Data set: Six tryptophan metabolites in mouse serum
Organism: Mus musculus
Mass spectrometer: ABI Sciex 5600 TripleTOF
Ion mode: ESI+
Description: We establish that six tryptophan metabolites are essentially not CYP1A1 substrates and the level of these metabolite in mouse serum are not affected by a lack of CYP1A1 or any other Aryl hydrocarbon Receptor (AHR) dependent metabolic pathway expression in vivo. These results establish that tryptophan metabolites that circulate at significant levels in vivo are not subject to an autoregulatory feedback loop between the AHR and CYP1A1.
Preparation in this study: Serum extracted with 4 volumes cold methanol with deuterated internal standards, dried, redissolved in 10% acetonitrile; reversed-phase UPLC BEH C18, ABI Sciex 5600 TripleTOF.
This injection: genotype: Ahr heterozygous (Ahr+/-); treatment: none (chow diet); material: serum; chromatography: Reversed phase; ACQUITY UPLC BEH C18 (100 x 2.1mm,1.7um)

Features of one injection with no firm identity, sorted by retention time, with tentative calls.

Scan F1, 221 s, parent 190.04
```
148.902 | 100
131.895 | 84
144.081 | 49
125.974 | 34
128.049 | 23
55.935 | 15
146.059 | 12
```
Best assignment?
Reads as inorganic or metal-containing ion. This scan alone may not settle the call.

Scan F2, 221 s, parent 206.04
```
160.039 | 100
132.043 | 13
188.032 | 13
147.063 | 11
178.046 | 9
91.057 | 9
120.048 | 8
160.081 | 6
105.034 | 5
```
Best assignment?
Unassigned.

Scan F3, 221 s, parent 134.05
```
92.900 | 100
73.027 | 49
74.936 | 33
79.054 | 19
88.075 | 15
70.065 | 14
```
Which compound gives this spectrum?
Reads as inorganic or metal-containing ion. This scan alone may not settle the call.

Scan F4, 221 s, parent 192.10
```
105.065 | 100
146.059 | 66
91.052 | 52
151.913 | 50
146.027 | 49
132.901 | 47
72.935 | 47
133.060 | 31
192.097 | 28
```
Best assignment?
Reads as inorganic or metal-containing ion. This scan alone may not settle the call.

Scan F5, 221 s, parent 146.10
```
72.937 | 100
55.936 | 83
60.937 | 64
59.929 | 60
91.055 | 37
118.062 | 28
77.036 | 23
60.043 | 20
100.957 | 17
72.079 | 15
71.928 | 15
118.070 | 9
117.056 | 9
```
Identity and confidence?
Reads as inorganic or metal-containing ion.

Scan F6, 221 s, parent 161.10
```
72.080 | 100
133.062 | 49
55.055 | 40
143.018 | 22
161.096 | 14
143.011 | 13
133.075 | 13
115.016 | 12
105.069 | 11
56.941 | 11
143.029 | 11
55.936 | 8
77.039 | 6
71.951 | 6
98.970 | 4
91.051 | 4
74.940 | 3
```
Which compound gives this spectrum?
Reads as inorganic or metal-containing ion. This scan alone may not settle the call.

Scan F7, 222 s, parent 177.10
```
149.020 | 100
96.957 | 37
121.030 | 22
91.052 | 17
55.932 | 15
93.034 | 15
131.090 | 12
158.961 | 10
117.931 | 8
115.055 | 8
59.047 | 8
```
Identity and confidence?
No confident match or formula.

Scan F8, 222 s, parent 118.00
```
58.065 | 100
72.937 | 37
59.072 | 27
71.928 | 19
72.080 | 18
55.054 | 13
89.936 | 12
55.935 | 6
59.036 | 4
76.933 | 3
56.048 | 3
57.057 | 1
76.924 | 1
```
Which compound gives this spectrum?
Reads as inorganic or metal-containing ion.

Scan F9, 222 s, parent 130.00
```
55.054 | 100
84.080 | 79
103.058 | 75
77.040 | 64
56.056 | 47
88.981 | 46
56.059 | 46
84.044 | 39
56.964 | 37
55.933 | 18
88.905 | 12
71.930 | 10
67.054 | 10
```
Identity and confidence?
Reads as inorganic or metal-containing ion. This scan alone may not settle the call.

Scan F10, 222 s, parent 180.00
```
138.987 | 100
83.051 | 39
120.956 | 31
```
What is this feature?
Reads as inorganic or metal-containing ion. This scan alone may not settle the call.

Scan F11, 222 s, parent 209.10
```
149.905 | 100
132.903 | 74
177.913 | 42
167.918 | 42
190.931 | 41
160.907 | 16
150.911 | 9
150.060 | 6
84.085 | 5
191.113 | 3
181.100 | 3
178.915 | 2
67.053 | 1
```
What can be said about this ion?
Reads as inorganic or metal-containing ion.

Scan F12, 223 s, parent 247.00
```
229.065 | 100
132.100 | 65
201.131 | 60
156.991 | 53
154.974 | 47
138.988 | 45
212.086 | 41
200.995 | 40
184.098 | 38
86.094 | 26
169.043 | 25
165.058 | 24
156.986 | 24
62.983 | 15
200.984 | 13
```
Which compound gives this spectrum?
Reads as inorganic or metal-containing ion. This scan alone may not settle the call.

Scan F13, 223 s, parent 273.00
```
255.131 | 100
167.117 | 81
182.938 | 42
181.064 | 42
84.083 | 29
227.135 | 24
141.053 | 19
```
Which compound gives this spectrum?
Reads as inorganic or metal-containing ion. This scan alone may not settle the call.

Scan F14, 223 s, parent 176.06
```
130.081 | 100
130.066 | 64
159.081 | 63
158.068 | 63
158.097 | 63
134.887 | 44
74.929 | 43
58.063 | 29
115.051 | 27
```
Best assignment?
Reads as inorganic or metal-containing ion. This scan alone may not settle the call.

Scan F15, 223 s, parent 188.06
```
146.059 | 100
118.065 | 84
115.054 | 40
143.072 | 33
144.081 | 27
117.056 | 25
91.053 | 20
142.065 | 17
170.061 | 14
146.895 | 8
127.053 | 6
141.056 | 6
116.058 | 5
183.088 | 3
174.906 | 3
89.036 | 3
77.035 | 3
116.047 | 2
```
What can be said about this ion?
Reads as inorganic or metal-containing ion. This scan alone may not settle the call.

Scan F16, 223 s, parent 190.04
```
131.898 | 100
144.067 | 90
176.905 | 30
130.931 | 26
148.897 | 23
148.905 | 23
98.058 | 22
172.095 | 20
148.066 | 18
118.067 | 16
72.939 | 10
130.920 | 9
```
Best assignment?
Reads as inorganic or metal-containing ion. This scan alone may not settle the call.

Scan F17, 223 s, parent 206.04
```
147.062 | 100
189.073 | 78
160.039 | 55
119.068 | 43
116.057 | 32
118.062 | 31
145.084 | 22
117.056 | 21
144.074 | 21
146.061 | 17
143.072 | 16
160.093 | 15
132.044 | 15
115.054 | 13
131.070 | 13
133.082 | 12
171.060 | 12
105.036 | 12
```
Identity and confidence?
By mass alone: 115.054 C9H7+.

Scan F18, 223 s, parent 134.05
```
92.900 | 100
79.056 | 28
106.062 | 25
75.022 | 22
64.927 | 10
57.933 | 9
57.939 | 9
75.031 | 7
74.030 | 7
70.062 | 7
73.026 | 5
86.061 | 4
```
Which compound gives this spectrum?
Reads as inorganic or metal-containing ion. This scan alone may not settle the call.

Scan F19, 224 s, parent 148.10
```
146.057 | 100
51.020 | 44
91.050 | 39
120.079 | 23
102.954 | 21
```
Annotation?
Reads as inorganic or metal-containing ion. This scan alone may not settle the call.

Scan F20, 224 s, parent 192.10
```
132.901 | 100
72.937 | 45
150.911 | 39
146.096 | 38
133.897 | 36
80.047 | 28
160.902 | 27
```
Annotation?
Reads as inorganic or metal-containing ion. This scan alone may not settle the call.

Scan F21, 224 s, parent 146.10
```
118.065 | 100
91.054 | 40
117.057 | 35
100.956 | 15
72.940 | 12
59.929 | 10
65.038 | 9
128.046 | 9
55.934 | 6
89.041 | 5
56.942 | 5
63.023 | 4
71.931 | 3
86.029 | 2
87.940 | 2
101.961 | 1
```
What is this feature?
Reads as inorganic or metal-containing ion. This scan alone may not settle the call.

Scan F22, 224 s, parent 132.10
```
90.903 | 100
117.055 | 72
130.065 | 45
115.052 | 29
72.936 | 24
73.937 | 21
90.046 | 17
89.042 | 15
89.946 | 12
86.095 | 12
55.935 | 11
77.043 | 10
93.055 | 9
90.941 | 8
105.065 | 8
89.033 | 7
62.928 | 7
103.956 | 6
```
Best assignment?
Not annotated.

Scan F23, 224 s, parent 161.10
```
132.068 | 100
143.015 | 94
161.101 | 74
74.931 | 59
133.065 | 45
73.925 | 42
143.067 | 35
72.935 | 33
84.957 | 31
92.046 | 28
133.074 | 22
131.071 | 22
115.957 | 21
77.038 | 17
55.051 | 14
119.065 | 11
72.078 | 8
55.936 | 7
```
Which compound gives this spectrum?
Reads as inorganic or metal-containing ion. This scan alone may not settle the call.

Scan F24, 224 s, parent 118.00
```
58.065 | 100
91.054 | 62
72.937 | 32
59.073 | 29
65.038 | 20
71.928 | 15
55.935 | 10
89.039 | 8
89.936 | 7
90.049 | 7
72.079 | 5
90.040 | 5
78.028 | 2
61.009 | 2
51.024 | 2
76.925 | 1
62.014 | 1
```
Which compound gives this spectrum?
Reads as inorganic or metal-containing ion. This scan alone may not settle the call.

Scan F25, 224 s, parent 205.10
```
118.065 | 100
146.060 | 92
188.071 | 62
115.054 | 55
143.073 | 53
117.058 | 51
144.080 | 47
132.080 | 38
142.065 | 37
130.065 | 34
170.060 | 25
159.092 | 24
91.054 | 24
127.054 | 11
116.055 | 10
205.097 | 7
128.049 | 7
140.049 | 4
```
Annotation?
By mass alone: 127.054 C10H7+, 115.054 C9H7+, 91.054 C7H7+. Often a marker: 91.054 (benzyl or tropylium); isomers are possible.
